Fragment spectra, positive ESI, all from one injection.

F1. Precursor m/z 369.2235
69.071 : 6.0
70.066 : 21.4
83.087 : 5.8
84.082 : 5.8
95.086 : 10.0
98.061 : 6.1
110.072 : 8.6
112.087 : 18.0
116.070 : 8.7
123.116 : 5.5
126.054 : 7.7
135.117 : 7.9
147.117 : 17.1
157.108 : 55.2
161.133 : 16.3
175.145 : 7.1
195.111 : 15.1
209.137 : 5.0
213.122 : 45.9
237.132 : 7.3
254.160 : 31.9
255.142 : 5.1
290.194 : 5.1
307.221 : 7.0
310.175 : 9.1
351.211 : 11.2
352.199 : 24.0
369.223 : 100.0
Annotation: Likely H-arg-pro-pro-oh sulfate salt, NC(N)=NCCCC(N)C(=O)N1CCCC1C(=O)N1CCCC1C(=O)O or a close isomer (C16H28N6O4, [M+H]+). Class: Polypeptides. Estimated probability 0.74.
Ranked candidates for C16H28N6O4 [M+H]+: H-arg-pro-pro-oh sulfate salt, NC(N)=NCCCC(N)C(=O)N1CCCC1C(=O)N1CCCC1C(=O)O, p=0.74; not listed, p=0.26
Fragment ions: 369.223: precursor; 352.199: C16H26N5O4+ (loss of NH3); 351.211: C16H27N6O3+ (loss of H2O); 310.175: C15H24N3O4+ (loss of CH5N3); 254.160: C11H20N5O2+; 237.132: C11H17N4O2+; 213.122: C10H17N2O3+; 161.133: C12H17+; 157.108: C6H13N4O+; 147.117: C11H15+; 135.117: C10H15+; 126.054: C6H8NO2+; 123.116: C9H15+; 116.070: C5H10NO2+; 112.087: C5H10N3+; 110.072: C5H8N3+; 98.061: C5H8NO+; 95.086: C7H11+; 70.066: C4H8N+; 69.071: C5H9+

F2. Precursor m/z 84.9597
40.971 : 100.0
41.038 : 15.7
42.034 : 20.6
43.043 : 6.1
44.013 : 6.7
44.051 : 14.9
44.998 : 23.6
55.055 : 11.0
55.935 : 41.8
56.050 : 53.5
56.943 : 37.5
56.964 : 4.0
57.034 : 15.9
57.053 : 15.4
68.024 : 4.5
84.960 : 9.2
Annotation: Mass differences fit CO2 to 40.971. No confident formula. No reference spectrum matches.

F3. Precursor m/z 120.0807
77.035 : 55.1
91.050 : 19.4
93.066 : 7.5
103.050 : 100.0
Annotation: Ion formula probably C8H10N+. Another ion of the same compound would help confirm this.

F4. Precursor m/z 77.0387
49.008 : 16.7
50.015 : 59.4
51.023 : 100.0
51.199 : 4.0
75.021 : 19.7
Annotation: Ion formula probably C6H5+. May be an in-source fragment. Estimated probability 0.87.
Fragment ions: 51.023: C4H3+ (loss of C2H2); 50.015: C4H2+•; 49.008: C4H+ (loss of C2H4)

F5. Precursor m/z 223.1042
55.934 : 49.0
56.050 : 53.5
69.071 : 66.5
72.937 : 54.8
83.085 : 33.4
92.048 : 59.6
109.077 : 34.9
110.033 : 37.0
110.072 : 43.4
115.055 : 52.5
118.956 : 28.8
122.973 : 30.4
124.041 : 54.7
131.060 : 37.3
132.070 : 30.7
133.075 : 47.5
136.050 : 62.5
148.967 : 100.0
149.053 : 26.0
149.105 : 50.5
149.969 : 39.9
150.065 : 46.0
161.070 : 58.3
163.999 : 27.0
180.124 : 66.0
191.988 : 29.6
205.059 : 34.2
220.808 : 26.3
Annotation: Fragments with one fitting formula: 83.085 C6H11+, 56.050 C3H6N+. No confident formula. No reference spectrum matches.

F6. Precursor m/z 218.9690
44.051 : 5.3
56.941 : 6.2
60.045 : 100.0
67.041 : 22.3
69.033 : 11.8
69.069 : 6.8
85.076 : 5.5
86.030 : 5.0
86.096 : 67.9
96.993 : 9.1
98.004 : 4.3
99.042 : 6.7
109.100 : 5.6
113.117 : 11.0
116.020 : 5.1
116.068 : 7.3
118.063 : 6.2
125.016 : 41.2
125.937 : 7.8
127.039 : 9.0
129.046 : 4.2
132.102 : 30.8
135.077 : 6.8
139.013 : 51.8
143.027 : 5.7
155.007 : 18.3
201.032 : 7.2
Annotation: Mass differences fit SO3 to 139.013. No confident formula. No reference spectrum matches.

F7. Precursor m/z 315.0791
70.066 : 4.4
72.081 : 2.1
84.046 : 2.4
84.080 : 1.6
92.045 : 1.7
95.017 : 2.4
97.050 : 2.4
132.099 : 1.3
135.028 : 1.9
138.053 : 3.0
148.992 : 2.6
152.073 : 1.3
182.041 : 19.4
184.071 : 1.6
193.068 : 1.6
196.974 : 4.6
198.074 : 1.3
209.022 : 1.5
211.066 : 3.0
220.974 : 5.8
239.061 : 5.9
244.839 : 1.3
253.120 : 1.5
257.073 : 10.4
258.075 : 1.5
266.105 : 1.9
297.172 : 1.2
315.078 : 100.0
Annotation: Tentatively EDTA, O=C(O)CN(CCN(CC(=O)O)CC(=O)O)CC(=O)O (C10H16N2O8, [M+Na]+). Class: Carboxylic acids and derivatives. Estimated probability 0.56.
Ranked candidates for C10H16N2O8 [M+Na]+: EDTA, O=C(O)CN(CCN(CC(=O)O)CC(=O)O)CC(=O)O, p=0.56; C=COON(CCN(CC(=O)O)CC(=O)O)OOC=C, p=0.06; not listed, p=0.38
Fragment ions: 315.078: precursor; 257.073: C8H14N2NaO6+ (loss of C2H2O2); 198.074: C7H13NNaO4+; 182.041: C6H9NNaO4+; 138.053: C5H9NNaO2+; 135.028: C4H7O5+; 84.080: C5H10N+; 72.081: C4H10N+; 70.066: C4H8N+

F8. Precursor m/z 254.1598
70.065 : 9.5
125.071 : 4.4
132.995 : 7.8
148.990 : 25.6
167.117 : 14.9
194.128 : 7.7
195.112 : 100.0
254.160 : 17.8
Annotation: Tentatively Verpacamide A, NC(N)=NCCCC1NC(=O)C2CCCN2C1=O or a related isomer (C11H19N5O2, [M+H]+). Class: Carboxylic acids and derivatives. Estimated probability 0.57.
Ranked candidates for C11H19N5O2 [M+H]+: Verpacamide A, NC(N)=NCCCC1NC(=O)C2CCCN2C1=O, p=0.57; not listed, p=0.43
Fragment ions: 254.160: precursor; 195.112: C10H15N2O2+ (loss of CH5N3); 194.128: C10H16N3O+ (loss of CH4N2O); 167.117: C9H15N2O+ (loss of C2H5N3O); 125.071: C6H9N2O+; 70.065: C4H8N+

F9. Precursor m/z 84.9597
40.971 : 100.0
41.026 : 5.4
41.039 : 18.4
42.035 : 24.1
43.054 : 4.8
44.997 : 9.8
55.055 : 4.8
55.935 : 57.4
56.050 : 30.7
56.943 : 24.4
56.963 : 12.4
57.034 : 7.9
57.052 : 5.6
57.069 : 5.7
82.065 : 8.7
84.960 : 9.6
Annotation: Likely inorganic or metal-containing ion. Estimated probability 0.80.

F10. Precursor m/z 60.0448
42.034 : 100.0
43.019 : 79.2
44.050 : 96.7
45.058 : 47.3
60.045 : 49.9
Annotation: Composition C2H6NO+; not identified further. Estimated probability 0.94.
Fragment ions: 60.045: precursor; 43.019: C2H3O+ (loss of NH3); 42.034: C2H4N+ (loss of H2O)

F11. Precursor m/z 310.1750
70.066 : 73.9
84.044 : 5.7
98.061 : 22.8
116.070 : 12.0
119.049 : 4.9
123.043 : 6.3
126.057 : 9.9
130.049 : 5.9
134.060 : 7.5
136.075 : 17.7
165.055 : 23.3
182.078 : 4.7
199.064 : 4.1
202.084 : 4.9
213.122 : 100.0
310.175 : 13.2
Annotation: Likely Pro-Pro-Pro, O=C(O)C1CCCN1C(=O)C1CCCN1C(=O)C1CCCN1 or a close isomer (C15H23N3O4, [M+H]+). Class: Polypeptides. Estimated probability 0.73.
Ranked candidates for C15H23N3O4 [M+H]+: Pro-Pro-Pro, O=C(O)C1CCCN1C(=O)C1CCCN1C(=O)C1CCCN1, p=0.73; not listed, p=0.27
Fragment ions: 310.175: precursor; 213.122: C10H17N2O3+ (loss of C5H7NO); 202.084: C12H12NO2+; 165.055: C9H9O3+; 136.075: C8H10NO+; 134.060: C8H8NO+; 130.049: C5H8NO3+; 123.043: C7H7O2+; 119.049: C8H7O+; 116.070: C5H10NO2+; 98.061: C5H8NO+; 84.044: C4H6NO+; 70.066: C4H8N+

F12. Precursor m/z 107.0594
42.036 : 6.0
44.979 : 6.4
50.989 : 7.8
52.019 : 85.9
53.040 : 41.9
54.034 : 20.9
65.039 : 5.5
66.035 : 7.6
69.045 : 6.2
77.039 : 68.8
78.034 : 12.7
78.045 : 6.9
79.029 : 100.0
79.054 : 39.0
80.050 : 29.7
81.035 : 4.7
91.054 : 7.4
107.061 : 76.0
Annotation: Ion C6H7N2+, likely [M+H]+ of C6H6N2; structure open. Estimated probability 0.88.
Fragment ions: 107.061: precursor; 80.050: C5H6N+ (loss of HCN); 79.029: C4H3N2+ (loss of C2H4); 78.034: C5H4N+ (loss of CH3N); 69.045: C3H5N2+ (loss of C3H2); 66.035: C4H4N+ (loss of C2H3N); 65.039: C5H5+ (loss of CH2N2); 54.034: C3H4N+ (loss of C3H3N); 53.040: C4H5+ (loss of C2H2N2); 52.019: C3H2N+ (loss of C3H5N)

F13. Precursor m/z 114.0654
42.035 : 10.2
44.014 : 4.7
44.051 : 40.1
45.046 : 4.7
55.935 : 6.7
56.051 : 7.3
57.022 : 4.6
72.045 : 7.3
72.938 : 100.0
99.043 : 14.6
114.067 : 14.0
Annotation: Ion C4H8N3O+, likely [M+H]+ of C4H7N3O; structure open. Some main peaks are unassigned, so the spectrum may be mixed.

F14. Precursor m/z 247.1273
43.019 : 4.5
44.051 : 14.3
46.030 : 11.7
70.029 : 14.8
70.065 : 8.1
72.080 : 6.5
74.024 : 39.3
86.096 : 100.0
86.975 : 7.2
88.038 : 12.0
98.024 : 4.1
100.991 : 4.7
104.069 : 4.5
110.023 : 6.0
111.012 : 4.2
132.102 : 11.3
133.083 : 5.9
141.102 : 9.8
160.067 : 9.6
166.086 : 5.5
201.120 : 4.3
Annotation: Fragments with one fitting formula: 88.038 C3H6NO2+, 86.096 C5H12N+, 72.080 C4H10N+, 70.065 C4H8N+, 44.051 C2H6N+. Candidate ion formulas, none certain: C10H19N2O5+ 0.23. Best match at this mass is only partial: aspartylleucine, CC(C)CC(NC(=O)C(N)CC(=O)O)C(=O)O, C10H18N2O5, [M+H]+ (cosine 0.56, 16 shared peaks).

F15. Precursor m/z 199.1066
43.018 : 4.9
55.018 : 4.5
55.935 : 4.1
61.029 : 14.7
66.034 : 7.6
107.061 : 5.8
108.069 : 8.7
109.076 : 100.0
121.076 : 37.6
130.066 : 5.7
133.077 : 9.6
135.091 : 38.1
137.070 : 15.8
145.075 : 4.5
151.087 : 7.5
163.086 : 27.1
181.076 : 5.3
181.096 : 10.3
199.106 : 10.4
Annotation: Ion C9H15N2O3+, likely [M+H]+ of C9H14N2O3; structure open. Class: Diazines. Estimated probability 0.87.
Ranked candidates for C9H14N2O3 [M+H]+: 2-Methyl-3-(2',3',4'-trihydroxybutyl)pyrazine, Cc1nccnc1CC(O)C(O)CO, p=0.39; 4-(6-methylpyrazin-2-yl)butane-1,2,3-triol, Cc1cncc(CC(O)C(O)CO)n1, p=0.14; not listed, p=0.47
Fragment ions: 199.106: precursor; 181.096: C9H13N2O2+ (loss of H2O); 163.086: C9H11N2O+ (loss of 2 H2O); 151.087: C8H11N2O+ (loss of CH4O2); 145.075: C9H9N2+ (loss of 3 H2O); 137.070: C7H9N2O+ (loss of C2H6O2); 135.091: C8H11N2+ (loss of CH2O2 + H2O); 133.077: C8H9N2+ (loss of CH6O3); 121.076: C7H9N2+ (loss of C2H6O3); 109.076: C6H9N2+ (loss of C3H6O3); 107.061: C6H7N2+ (loss of C3H8O3); 66.034: C4H4N+; 61.029: C2H5O2+; 55.018: C3H3O+; 43.018: C2H3O+

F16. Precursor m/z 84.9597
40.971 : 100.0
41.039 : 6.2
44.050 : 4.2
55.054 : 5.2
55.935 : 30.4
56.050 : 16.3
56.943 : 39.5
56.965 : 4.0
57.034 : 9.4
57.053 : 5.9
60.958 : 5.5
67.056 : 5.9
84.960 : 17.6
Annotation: Likely inorganic or metal-containing ion. Estimated probability 0.80.

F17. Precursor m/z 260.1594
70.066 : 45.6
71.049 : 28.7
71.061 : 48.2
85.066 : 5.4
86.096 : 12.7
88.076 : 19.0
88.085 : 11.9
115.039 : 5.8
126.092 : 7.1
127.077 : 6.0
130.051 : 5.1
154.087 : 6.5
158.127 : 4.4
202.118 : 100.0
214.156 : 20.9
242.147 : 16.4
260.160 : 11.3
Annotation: Ion C11H22N3O4+, likely [M+H]+ of C11H21N3O4; structure open. Class: Carboxylic acids and derivatives. Estimated probability 0.86.
Fragment ions: 260.160: precursor; 214.156: C10H20N3O2+ (loss of CH2O2); 202.118: C8H16N3O3+ (loss of C3H6O); 158.127: C7H16N3O+; 154.087: C8H12NO2+; 126.092: C7H12NO+; 115.039: C5H7O3+; 88.076: C4H10NO+; 86.096: C5H12N+; 85.066: C5H9O+; 71.061: C3H7N2+; 71.049: C4H7O+; 70.066: C4H8N+

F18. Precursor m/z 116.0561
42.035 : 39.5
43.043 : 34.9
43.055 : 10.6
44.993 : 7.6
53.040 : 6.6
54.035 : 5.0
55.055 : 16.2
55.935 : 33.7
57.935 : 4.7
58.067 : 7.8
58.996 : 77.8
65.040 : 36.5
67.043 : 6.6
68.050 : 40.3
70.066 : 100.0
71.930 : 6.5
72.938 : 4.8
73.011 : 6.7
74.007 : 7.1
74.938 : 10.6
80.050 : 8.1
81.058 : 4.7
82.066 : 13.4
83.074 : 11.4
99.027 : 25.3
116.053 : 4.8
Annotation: No confident formula. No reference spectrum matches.

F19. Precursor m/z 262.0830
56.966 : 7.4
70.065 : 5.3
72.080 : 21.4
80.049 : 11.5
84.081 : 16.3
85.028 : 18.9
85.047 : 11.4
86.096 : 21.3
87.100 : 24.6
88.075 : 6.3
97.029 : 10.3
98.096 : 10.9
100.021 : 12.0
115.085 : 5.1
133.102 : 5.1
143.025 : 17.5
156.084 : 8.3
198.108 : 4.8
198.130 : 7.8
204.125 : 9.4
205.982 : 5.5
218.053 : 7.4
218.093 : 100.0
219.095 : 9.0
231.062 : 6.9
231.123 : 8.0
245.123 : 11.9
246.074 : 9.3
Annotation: Mass differences fit CO2 to 218.093. Fragments with one fitting formula: 98.096 C6H12N+, 97.029 C5H5O2+, 88.075 C4H10NO+, 86.096 C5H12N+, 85.028 C4H5O2+, 84.081 C5H10N+, 80.049 C5H6N+, 72.080 C4H10N+, 70.065 C4H8N+. Candidate ion formulas, none certain: C12H12N3O4+ 0.12. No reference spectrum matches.

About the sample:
Sample origin: Homo sapiens
Instrument: 6545 Q-TOF LC/MS
Data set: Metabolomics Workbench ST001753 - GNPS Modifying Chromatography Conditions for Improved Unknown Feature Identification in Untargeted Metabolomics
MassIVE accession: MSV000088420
